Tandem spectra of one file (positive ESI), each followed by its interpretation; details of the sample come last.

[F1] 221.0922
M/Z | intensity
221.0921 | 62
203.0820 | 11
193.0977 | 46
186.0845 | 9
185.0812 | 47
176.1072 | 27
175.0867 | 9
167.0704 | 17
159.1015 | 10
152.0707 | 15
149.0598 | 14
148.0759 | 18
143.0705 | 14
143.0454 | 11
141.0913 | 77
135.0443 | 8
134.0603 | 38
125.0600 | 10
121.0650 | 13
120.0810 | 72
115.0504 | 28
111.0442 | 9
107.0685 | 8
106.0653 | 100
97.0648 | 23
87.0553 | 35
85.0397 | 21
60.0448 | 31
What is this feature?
Tentatively 3-(hydroxymethyl)-6-phenylpiperazine-2,5-dione, O=C1NC(c2ccccc2)C(=O)NC1CO or a related isomer (C11H12N2O3, [M+H]+). RT 0.7 min.
Ranked candidates for C11H12N2O3 [M+H]+: 65% 3-(hydroxymethyl)-6-phenylpiperazine-2,5-dione, O=C1NC(c2ccccc2)C(=O)NC1CO; 35% none of these
Fragment ions: m/z 221.0921 C11H13N2O3+ precursor; m/z 203.0820 C11H11N2O2+ (loss of H2O); m/z 193.0977 C10H13N2O2+ (loss of CO); m/z 175.0867 C10H11N2O+ (loss of CH2O2); m/z 167.0704 C9H11O3+ (loss of C2H2N2); m/z 152.0707 C8H10NO2+ (loss of C3H3NO); m/z 149.0598 C9H9O2+ (loss of C2H4N2O); m/z 148.0759 C9H10NO+ (loss of C2H3NO2); m/z 143.0705 C7H11O3+ (loss of C4H2N2); m/z 143.0454 C5H7N2O3+ (loss of C6H6); m/z 135.0443 C8H7O2+ (loss of C3H6N2O); m/z 134.0603 C8H8NO+ (loss of C3H5NO2); m/z 125.0600 C7H9O2+ (loss of C4H4N2O); m/z 121.0650 C8H9O+; m/z 120.0810 C8H10N+; m/z 115.0504 C4H7N2O2+; m/z 111.0442 C6H7O2+; m/z 106.0653 C7H8N+; m/z 97.0648 C6H9O+; m/z 87.0553 C3H7N2O+; m/z 85.0397 C3H5N2O+; m/z 60.0448 C2H6NO+

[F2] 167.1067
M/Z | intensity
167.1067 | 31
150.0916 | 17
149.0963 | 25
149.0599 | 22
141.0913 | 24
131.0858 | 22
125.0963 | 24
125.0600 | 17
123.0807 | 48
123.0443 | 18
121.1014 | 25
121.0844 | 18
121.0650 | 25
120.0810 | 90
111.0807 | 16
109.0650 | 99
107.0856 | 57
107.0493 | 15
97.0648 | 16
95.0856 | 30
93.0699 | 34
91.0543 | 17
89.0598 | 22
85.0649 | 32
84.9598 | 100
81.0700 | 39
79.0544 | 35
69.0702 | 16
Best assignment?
Losses from the precursor: H2O to 149.0963, CH2O2 to 121.1014, C2H6O to 121.0650, C2H4O2 to 107.0856. Low-mass fragments fit 149.0963 C10H13O+, 141.0913 C8H13O2+, 125.0963 C8H13O+, 125.0600 C7H9O2+, 123.0807 C8H11O+, 123.0443 C7H7O2+, 121.1014 C9H13+, 121.0650 C8H9O+, 120.0810 C8H10N+, 111.0807 C7H11O+, 109.0650 C7H9O+, 107.0856 C8H11+, 107.0493 C7H7O+, 97.0648 C6H9O+, 95.0856 C7H11+, 93.0699 C7H9+, 91.0543 C7H7+, 89.0598 C4H9O2+, 85.0649 C5H9O+, 81.0700 C6H9+, 79.0544 C6H7+, 69.0702 C5H9+. Often a marker: 120.0810 (phenylalanine immonium), 91.0543 (benzyl or tropylium), 89.0598 (polyethylene glycol unit); isomers are possible. RT 0.8 min.

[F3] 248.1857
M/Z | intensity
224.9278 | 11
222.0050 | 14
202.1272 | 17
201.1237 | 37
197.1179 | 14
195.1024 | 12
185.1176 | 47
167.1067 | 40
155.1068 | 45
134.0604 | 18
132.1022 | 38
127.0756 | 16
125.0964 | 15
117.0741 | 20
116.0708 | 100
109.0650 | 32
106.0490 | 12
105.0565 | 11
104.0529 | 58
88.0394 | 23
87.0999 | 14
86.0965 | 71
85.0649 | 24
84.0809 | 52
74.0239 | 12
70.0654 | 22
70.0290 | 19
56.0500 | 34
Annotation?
Ion formula probably C12H26NO4+. This scan alone may not settle the call. RT 0.8 min.
Fragment ions: m/z 185.1176 C10H17O3+ (loss of C2H9NO); m/z 167.1067 C10H15O2+ (loss of C2H11NO2); m/z 155.1068 C9H15O2+ (loss of C3H11NO2); m/z 132.1022 C6H14NO2+; m/z 127.0756 C7H11O2+; m/z 125.0964 C8H13O+; m/z 116.0708 C5H10NO2+; m/z 109.0650 C7H9O+; m/z 88.0394 C3H6NO2+; m/z 86.0965 C5H12N+; m/z 85.0649 C5H9O+; m/z 84.0809 C5H10N+; m/z 74.0239 C2H4NO2+; m/z 70.0654 C4H8N+; m/z 70.0290 C3H4NO+; m/z 56.0500 C3H6N+

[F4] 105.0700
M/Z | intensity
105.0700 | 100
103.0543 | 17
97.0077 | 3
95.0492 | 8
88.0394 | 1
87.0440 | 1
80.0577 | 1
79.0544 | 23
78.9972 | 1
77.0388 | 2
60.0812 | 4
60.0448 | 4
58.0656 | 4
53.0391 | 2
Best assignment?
The ion is C8H9+. Possibly formed in the source. RT 0.7 min.

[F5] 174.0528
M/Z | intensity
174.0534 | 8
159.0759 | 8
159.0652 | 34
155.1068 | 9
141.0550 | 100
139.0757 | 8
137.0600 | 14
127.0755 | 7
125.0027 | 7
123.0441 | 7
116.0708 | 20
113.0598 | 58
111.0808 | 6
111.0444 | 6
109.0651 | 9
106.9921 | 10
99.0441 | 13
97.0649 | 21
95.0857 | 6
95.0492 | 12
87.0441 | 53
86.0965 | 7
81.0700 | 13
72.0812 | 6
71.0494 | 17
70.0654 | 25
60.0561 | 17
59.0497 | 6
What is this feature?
Likely formula C8H9NO2 ([M+Na]+, ion C8H9NNaO2+). This ion alone may not settle the call. RT 0.8 min.
Fragment ions: m/z 174.0534 C8H9NNaO2+ precursor; m/z 137.0600 C8H9O2+ (loss of NNa); m/z 123.0441 C7H7O2+ (loss of CH2NNa); m/z 111.0444 C6H7O2+ (loss of C2H2NNa); m/z 109.0651 C7H9O+ (loss of CNNaO); m/z 99.0441 C5H7O2+ (loss of C3H2NNa); m/z 97.0649 C6H9O+ (loss of C2NNaO); m/z 95.0492 C6H7O+ (loss of C2H2NNaO); m/z 87.0441 C4H7O2+ (loss of C4H2NNa); m/z 81.0700 C6H9+ (loss of C2NNaO2); m/z 71.0494 C4H7O+; m/z 70.0654 C4H8N+; m/z 59.0497 C3H7O+

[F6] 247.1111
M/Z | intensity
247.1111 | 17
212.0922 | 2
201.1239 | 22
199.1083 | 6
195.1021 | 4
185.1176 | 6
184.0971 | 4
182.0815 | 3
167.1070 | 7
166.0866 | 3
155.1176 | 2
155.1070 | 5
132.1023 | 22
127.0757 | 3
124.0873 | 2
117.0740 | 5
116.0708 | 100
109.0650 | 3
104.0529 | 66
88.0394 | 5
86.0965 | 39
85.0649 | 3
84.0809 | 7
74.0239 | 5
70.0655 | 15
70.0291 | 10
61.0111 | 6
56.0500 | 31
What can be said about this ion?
Tentatively Methionylproline, CSCCC(N)C(=O)N1CCCC1C(=O)O or a related isomer (C10H18N2O3S, [M+H]+). Likely class: Carboxylic acids and derivatives. RT 0.8 min.
Ranked candidates for C10H18N2O3S [M+H]+: 69% Methionylproline, CSCCC(N)C(=O)N1CCCC1C(=O)O; 31% none of these
Fragment ions: m/z 247.1111 C10H19N2O3S+ precursor; m/z 201.1239 C9H17N2O3+ (loss of CH2S); m/z 199.1083 C9H15N2O3+ (loss of CH4S); m/z 185.1176 C10H17O3+ (loss of H2N2S); m/z 167.1070 C10H15O2+ (loss of H4N2OS); m/z 155.1070 C9H15O2+ (loss of CH4N2OS); m/z 132.1023 C6H14NO2+; m/z 116.0708 C5H10NO2+; m/z 104.0529 C4H10NS+; m/z 88.0394 C3H6NO2+; m/z 86.0965 C5H12N+; m/z 84.0809 C5H10N+; m/z 74.0239 C2H4NO2+; m/z 70.0655 C4H8N+; m/z 70.0291 C3H4NO+; m/z 61.0111 C2H5S+; m/z 56.0500 C3H6N+

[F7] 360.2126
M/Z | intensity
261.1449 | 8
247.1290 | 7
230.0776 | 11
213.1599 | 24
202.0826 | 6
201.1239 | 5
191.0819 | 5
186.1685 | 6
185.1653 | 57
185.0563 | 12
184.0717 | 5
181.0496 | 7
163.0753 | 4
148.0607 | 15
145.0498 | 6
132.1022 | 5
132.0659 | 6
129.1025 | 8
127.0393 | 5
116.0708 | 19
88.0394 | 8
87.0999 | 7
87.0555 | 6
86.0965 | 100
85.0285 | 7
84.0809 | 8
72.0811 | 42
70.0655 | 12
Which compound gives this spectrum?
Tentatively Leu-Val-Glu, CC(C)CC(N)C(=O)NC(C(=O)NC(CCC(=O)O)C(=O)O)C(C)C or a related isomer (C16H29N3O6, [M+H]+). Likely class: Polypeptides. RT 0.7 min.
Ranked candidates for C16H29N3O6 [M+H]+: 6% Val-Ile-Glu, CCC(C)C(NC(=O)C(N)C(C)C)C(=O)NC(CCC(=O)O)C(=O)O; 4% Leu-Val-Glu, CC(C)CC(N)C(=O)NC(C(=O)NC(CCC(=O)O)C(=O)O)C(C)C; 4% Ile-Val-Glu, CCC(C)C(N)C(=O)NC(C(=O)NC(CCC(=O)O)C(=O)O)C(C)C; 86% none of these
Fragment ions: m/z 261.1449 C11H21N2O5+ (loss of C5H9NO); m/z 247.1290 C10H19N2O5+; m/z 230.0776 C8H12N3O5+; m/z 213.1599 C11H21N2O2+; m/z 202.0826 C7H12N3O4+; m/z 201.1239 C9H17N2O3+; m/z 191.0819 C10H11N2O2+; m/z 185.1653 C10H21N2O+; m/z 185.0563 C7H9N2O4+; m/z 184.0717 C7H10N3O3+; m/z 181.0496 C9H9O4+; m/z 163.0753 C10H11O2+; m/z 148.0607 C5H10NO4+; m/z 145.0498 C6H9O4+; m/z 132.1022 C6H14NO2+; m/z 132.0659 C5H10NO3+; m/z 129.1025 C6H13N2O+; m/z 127.0393 C6H7O3+; m/z 116.0708 C5H10NO2+; m/z 88.0394 C3H6NO2+; m/z 87.0555 C3H7N2O+; m/z 86.0965 C5H12N+; m/z 85.0285 C4H5O2+; m/z 84.0809 C5H10N+; m/z 72.0811 C4H10N+; m/z 70.0655 C4H8N+

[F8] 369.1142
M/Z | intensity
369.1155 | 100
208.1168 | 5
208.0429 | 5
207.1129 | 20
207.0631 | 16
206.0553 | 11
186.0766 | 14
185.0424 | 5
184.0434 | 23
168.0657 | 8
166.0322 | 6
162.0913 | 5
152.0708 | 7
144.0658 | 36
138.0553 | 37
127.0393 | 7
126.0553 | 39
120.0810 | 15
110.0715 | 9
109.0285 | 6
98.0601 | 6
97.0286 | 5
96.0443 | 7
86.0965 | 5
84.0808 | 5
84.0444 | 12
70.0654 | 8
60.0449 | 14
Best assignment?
Low-mass fragments fit 168.0657 C8H10NO3+, 152.0708 C8H10NO2+, 144.0658 C6H10NO3+, 138.0553 C7H8NO2+, 127.0393 C6H7O3+, 126.0553 C6H8NO2+, 120.0810 C8H10N+, 110.0715 C5H8N3+, 109.0285 C6H5O2+, 98.0601 C5H8NO+, 97.0286 C5H5O2+, 96.0443 C5H6NO+, 86.0965 C5H12N+, 84.0808 C5H10N+, 84.0444 C4H6NO+, 70.0654 C4H8N+, 60.0449 C2H6NO+. Often a marker: 120.0810 (phenylalanine immonium), 110.0715 (histidine immonium), 84.0444 (glutamate or glutamine fragment); isomers are possible. RT 0.7 min.

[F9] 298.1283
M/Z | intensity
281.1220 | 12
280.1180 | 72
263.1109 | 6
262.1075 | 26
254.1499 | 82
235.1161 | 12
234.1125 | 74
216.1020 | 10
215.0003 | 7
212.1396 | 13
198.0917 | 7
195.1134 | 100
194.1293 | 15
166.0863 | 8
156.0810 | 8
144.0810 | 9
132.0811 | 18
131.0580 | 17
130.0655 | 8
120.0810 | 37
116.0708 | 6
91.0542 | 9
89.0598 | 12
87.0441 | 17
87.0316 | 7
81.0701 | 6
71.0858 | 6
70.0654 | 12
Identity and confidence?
Likely formula C14H19NO6 ([M+H]+, ion C14H20NO6+). RT 0.8 min.
Fragment ions: m/z 280.1180 C14H18NO5+ (loss of H2O); m/z 262.1075 C14H16NO4+ (loss of 2 H2O); m/z 234.1125 C13H16NO3+ (loss of CH2O2 + H2O); m/z 216.1020 C13H14NO2+ (loss of CH6O4); m/z 198.0917 C13H12NO+; m/z 166.0863 C9H12NO2+; m/z 156.0810 C11H10N+; m/z 144.0810 C10H10N+; m/z 132.0811 C9H10N+; m/z 130.0655 C9H8N+; m/z 120.0810 C8H10N+; m/z 116.0708 C5H10NO2+; m/z 91.0542 C7H7+; m/z 89.0598 C4H9O2+; m/z 87.0441 C4H7O2+; m/z 81.0701 C6H9+; m/z 71.0858 C5H11+; m/z 70.0654 C4H8N+

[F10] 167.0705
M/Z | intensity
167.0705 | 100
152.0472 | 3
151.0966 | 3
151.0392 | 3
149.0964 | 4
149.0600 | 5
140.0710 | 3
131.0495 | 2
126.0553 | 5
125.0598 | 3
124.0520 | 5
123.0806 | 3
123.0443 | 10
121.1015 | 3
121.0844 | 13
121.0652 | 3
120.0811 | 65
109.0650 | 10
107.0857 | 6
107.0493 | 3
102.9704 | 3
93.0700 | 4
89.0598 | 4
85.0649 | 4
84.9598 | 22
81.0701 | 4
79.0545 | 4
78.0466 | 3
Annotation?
Low-mass fragments fit 126.0553 C6H8NO2+, 125.0598 C7H9O2+, 123.0443 C7H7O2+, 121.0652 C8H9O+, 109.0650 C7H9O+, 107.0857 C8H11+, 93.0700 C7H9+, 89.0598 C4H9O2+, 85.0649 C5H9O+, 81.0701 C6H9+, 79.0545 C6H7+. RT 0.7 min.

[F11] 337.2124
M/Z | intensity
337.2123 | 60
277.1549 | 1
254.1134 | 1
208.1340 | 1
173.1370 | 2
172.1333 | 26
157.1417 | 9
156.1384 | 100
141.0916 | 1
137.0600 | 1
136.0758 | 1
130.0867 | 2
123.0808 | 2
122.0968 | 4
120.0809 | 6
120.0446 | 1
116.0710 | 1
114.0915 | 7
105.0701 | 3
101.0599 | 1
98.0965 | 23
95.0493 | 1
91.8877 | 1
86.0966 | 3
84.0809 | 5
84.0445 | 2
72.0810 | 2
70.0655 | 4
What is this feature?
Likely formula C18H28N2O4 ([M+H]+, ion C18H29N2O4+). RT 0.7 min.
Fragment ions: m/z 337.2123 C18H29N2O4+ precursor; m/z 172.1333 C9H18NO2+; m/z 156.1384 C9H18NO+; m/z 120.0809 C8H10N+; m/z 114.0915 C6H12NO+; m/z 98.0965 C6H12N+; m/z 84.0809 C5H10N+

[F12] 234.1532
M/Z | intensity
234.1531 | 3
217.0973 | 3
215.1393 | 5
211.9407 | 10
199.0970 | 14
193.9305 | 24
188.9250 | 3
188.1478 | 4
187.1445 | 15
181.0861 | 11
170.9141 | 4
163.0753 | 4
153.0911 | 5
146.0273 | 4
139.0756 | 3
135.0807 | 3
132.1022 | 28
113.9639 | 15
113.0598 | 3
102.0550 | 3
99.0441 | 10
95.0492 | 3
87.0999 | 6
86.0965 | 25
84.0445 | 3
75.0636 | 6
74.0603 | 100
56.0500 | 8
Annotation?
Likely formula C10H20N2O4 ([M+H]+, ion C10H21N2O4+). What was isolated is the M+1 isotope of that ion. RT 0.7 min.

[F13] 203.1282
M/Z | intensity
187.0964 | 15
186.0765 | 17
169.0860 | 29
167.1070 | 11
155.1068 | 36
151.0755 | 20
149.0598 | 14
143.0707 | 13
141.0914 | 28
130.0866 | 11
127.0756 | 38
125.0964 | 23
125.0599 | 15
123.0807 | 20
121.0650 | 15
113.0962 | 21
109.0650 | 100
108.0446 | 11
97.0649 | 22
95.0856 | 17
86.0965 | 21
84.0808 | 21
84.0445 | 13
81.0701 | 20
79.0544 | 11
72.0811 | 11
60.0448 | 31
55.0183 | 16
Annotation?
Losses from the precursor: 2 H2O to 167.1070. Low-mass fragments fit 155.1068 C9H15O2+, 143.0707 C7H11O3+, 141.0914 C8H13O2+, 130.0866 C6H12NO2+, 127.0756 C7H11O2+, 125.0964 C8H13O+, 113.0962 C7H13O+, 97.0649 C6H9O+, 95.0856 C7H11+, 86.0965 C5H12N+, 84.0808 C5H10N+, 81.0701 C6H9+, 72.0811 C4H10N+, 55.0183 C3H3O+. Often a marker: 86.0965 (leucine or isoleucine immonium), 84.0808 (lysine or pipecolate immonium); isomers are possible. RT 0.7 min.

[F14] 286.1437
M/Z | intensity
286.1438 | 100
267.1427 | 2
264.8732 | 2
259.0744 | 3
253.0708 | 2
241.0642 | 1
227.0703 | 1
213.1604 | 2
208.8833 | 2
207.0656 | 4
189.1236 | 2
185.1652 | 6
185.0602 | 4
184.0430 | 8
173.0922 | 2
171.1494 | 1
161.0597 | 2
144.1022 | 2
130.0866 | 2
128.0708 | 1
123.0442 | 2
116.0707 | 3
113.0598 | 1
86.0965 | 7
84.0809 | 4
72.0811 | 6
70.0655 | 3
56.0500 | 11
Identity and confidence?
Likely formula C17H19NO3 ([M+H]+, ion C17H20NO3+). RT 0.7 min.
Fragment ions: m/z 286.1438 C17H20NO3+ precursor; m/z 227.0703 C14H11O3+ (loss of C3H9N); m/z 185.0602 C12H9O2+; m/z 161.0597 C10H9O2+; m/z 144.1022 C7H14NO2+; m/z 130.0866 C6H12NO2+; m/z 128.0708 C6H10NO2+; m/z 123.0442 C7H7O2+; m/z 116.0707 C5H10NO2+; m/z 113.0598 C6H9O2+; m/z 86.0965 C5H12N+; m/z 84.0809 C5H10N+; m/z 72.0811 C4H10N+; m/z 70.0655 C4H8N+; m/z 56.0500 C3H6N+

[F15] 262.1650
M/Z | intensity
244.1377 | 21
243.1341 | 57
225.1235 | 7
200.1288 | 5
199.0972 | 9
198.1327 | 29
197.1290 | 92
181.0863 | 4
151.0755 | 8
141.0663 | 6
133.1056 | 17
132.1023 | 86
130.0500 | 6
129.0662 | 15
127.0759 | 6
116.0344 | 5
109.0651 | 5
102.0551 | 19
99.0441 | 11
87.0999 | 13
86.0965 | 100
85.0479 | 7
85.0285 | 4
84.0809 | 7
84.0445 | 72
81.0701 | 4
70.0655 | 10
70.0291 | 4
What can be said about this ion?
A weak lead: CAR 5:0;O, C12H23NO5, [M+H]+. This scan alone may not settle the call. RT 0.7 min.
Fragment ions: m/z 200.1288 C10H18NO3+ (loss of C2H6O2); m/z 199.0972 C10H15O4+ (loss of C2H9NO); m/z 151.0755 C9H11O2+; m/z 132.1023 C6H14NO2+; m/z 130.0500 C5H8NO3+; m/z 127.0759 C7H11O2+; m/z 116.0344 C4H6NO3+; m/z 109.0651 C7H9O+; m/z 102.0551 C4H8NO2+; m/z 99.0441 C5H7O2+; m/z 86.0965 C5H12N+; m/z 85.0285 C4H5O2+; m/z 84.0809 C5H10N+; m/z 84.0445 C4H6NO+; m/z 81.0701 C6H9+; m/z 70.0655 C4H8N+; m/z 70.0291 C3H4NO+

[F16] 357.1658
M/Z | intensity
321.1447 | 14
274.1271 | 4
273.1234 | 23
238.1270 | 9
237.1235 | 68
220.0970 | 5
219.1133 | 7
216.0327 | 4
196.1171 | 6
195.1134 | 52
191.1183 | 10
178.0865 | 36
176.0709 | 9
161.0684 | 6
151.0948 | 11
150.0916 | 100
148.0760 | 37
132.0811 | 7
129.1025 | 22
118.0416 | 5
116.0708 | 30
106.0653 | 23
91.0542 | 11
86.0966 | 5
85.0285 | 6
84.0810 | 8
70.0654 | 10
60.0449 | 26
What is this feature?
Ion formula probably C16H25N2O7+. RT 0.7 min.
Fragment ions: m/z 321.1447 C16H21N2O5+ (loss of 2 H2O); m/z 273.1234 C15H17N2O3+ (loss of CH8O4); m/z 237.1235 C12H17N2O3+; m/z 220.0970 C12H14NO3+; m/z 219.1133 C12H15N2O2+; m/z 195.1134 C10H15N2O2+; m/z 191.1183 C11H15N2O+; m/z 178.0865 C10H12NO2+; m/z 176.0709 C10H10NO2+; m/z 150.0916 C9H12NO+; m/z 148.0760 C9H10NO+; m/z 132.0811 C9H10N+; m/z 129.1025 C6H13N2O+; m/z 116.0708 C5H10NO2+; m/z 106.0653 C7H8N+; m/z 91.0542 C7H7+; m/z 86.0966 C5H12N+; m/z 85.0285 C4H5O2+; m/z 84.0810 C5H10N+; m/z 70.0654 C4H8N+; m/z 60.0449 C2H6NO+

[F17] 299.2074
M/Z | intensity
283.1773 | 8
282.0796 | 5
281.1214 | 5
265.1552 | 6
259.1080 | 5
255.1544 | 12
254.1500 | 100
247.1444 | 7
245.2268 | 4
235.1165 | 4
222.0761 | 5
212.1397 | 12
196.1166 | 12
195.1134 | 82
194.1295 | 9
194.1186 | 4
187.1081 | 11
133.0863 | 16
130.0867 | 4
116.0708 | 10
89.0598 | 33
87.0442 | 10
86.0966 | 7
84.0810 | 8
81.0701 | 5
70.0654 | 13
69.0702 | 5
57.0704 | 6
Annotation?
Ion formula probably C14H27N4O3+. RT 0.8 min.
Fragment ions: m/z 283.1773 C13H23N4O3+ (loss of CH4); m/z 254.1500 C12H20N3O3+ (loss of C2H7N); m/z 212.1397 C10H18N3O2+ (loss of C4H9NO); m/z 195.1134 C10H15N2O2+; m/z 194.1295 C10H16N3O+; m/z 187.1081 C8H15N2O3+; m/z 116.0708 C5H10NO2+; m/z 87.0442 C4H7O2+; m/z 86.0966 C5H12N+; m/z 84.0810 C5H10N+; m/z 81.0701 C6H9+; m/z 70.0654 C4H8N+; m/z 69.0702 C5H9+; m/z 57.0704 C4H9+

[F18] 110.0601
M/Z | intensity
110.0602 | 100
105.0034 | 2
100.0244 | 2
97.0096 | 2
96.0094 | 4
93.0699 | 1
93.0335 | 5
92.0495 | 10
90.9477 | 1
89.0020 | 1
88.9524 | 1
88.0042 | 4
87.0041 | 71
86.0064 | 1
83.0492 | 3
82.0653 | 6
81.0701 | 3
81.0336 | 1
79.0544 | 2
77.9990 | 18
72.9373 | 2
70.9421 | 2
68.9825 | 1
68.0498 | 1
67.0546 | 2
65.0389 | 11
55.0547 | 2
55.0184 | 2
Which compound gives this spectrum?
Likely formula C6H7NO ([M+H]+, ion C6H8NO+). RT 0.8 min.

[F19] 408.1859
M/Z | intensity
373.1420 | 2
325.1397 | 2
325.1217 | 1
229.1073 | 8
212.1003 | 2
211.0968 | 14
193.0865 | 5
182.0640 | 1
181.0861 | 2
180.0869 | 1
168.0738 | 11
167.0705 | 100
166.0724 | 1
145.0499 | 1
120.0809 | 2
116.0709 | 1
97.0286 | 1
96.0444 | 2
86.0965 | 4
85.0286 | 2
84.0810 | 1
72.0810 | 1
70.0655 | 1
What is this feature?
Tentatively COc1cc(CC(O)CO)cc(OC)c1OC1OC(CO)C(O)C(O)C1O or a related isomer (C17H26O10, [M+NH4]+). RT 0.7 min.
Ranked candidates for C17H26O10 [M+NH4]+: 52% COc1cc(CC(O)CO)cc(OC)c1OC1OC(CO)C(O)C(O)C1O; 10% Todatriol glucoside, COc1cc(CC(O)COC2OC(CO)C(O)C(O)C2O)cc(O)c1OC; 6% COc1cc(CC(O)COC2OC(CO)C(O)C(O)C2O)cc(OC)c1O; 32% none of these
Fragment ions: m/z 229.1073 C11H17O5+; m/z 211.0968 C11H15O4+; m/z 193.0865 C11H13O3+; m/z 167.0705 C9H11O3+

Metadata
Source: Homo sapiens
Mass spectrometer: Q Exactive
Study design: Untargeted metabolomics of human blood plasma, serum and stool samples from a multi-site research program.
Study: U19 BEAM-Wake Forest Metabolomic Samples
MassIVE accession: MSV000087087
